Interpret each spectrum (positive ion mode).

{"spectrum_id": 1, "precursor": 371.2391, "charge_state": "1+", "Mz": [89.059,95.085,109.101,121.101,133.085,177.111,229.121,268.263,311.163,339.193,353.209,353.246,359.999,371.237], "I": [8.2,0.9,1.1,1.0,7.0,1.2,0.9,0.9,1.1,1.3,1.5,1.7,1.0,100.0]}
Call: Best ion formula, uncertain: C18H36NaO6+. It comes off at 583 s.
Peak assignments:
  89.059 C4H9O2+
  95.085 C7H11+
  109.101 C8H13+
  121.101 C9H13+
  133.085 C6H13O3+
  177.111 C8H17O4+
  371.237 C18H36NaO6+ (precursor)

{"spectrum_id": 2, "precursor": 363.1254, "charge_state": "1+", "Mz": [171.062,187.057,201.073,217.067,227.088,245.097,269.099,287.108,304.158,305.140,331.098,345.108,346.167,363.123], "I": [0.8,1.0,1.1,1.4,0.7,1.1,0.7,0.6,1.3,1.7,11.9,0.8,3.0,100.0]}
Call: Mass differences fit CH4O to 331.098, C6H10O4 to 217.067. It comes off at 53 s.

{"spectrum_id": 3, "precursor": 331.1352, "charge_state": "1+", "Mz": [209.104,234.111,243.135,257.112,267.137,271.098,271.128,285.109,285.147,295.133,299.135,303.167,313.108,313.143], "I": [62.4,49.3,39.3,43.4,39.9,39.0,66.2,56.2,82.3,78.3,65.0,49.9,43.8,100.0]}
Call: Likely calcium adduct ion: CaC13H27N2O3S+. It comes off at 287 s.

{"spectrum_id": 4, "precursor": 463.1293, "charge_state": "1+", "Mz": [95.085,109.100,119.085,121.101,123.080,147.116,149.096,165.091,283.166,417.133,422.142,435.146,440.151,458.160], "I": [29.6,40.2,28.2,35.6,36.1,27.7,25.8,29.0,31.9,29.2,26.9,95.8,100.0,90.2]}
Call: Low-mass fragments fit 147.116 C11H15+, 123.080 C8H11O+, 119.085 C9H11+, 109.100 C8H13+, 95.085 C7H11+. It comes off at 615 s.

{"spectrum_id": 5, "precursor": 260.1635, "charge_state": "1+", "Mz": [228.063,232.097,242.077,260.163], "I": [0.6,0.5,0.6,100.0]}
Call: Best ion formula, uncertain: C16H22NO2+. It comes off at 154 s.

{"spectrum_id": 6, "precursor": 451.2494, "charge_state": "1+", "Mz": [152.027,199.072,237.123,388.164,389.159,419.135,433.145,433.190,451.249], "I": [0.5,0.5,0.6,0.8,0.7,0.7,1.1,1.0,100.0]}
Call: Best ion formula, uncertain: C19H40NaO10+. Another ion of the same compound would help confirm this. It comes off at 244 s.

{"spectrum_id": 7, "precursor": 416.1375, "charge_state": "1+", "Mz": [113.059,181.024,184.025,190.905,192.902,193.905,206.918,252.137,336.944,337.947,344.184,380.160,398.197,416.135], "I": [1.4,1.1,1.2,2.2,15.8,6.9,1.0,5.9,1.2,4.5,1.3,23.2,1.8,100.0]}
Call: Mass differences fit HCl to 380.160. Low-mass fragments fit 113.059 C6H9O2+. It comes off at 341 s.

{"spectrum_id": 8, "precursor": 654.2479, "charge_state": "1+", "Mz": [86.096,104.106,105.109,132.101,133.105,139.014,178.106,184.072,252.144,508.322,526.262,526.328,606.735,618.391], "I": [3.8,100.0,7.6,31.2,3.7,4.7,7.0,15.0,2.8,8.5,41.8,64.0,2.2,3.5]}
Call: Low-mass fragments fit 132.101 C6H14NO2+, 104.106 C5H14NO+. Possible markers: 104.106 (choline). It comes off at 447 s.

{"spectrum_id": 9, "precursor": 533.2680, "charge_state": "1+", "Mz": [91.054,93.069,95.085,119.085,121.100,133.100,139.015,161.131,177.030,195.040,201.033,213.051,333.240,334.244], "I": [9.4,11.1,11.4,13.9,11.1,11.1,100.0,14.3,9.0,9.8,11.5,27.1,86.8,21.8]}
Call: Low-mass fragments fit 161.131 C12H17+, 133.100 C10H13+, 121.100 C9H13+, 119.085 C9H11+, 95.085 C7H11+, 93.069 C7H9+, 91.054 C7H7+. Candidate ion formulas, none certain: C26H46O7PS+ 0.09. It comes off at 505 s.

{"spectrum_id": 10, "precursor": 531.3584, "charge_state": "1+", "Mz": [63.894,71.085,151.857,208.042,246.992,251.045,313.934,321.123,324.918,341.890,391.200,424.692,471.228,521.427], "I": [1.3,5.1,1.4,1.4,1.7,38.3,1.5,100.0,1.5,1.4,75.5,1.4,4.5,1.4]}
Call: C32H52O4P+; most likely C32H51O4P as [M+H]+. No structure assigned. It comes off at 697 s.
Peak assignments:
  71.085 C5H11+
  251.045 C12H12O4P+
  321.123 C17H22O4P+
  391.200 C22H32O4P+

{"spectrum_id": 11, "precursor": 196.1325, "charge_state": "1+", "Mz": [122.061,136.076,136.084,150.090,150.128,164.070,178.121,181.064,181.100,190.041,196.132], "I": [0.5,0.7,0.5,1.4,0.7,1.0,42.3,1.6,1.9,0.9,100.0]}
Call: Ion formula C11H18NO2+; adduct and structure open. A better scan would help confirm this. It comes off at 320 s.
Peak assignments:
  178.121 C11H16NO+ (H2O lost)
  196.132 C11H18NO2+ (precursor)

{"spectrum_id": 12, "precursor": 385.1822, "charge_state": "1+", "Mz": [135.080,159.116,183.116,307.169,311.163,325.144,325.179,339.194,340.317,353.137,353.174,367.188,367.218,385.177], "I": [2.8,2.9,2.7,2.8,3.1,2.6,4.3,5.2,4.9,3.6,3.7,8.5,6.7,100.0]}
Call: No annotation. It comes off at 477 s.

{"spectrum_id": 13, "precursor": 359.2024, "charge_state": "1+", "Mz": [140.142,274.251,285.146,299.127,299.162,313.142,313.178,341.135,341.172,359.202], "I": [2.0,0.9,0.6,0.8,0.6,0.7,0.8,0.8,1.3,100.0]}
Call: Ion formula C14H27N6O5+; adduct and structure open. A better scan would help confirm this. It comes off at 376 s.

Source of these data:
Source given for the study: environmental samples
MS platform: LTQ Orbitrap Elite
Material: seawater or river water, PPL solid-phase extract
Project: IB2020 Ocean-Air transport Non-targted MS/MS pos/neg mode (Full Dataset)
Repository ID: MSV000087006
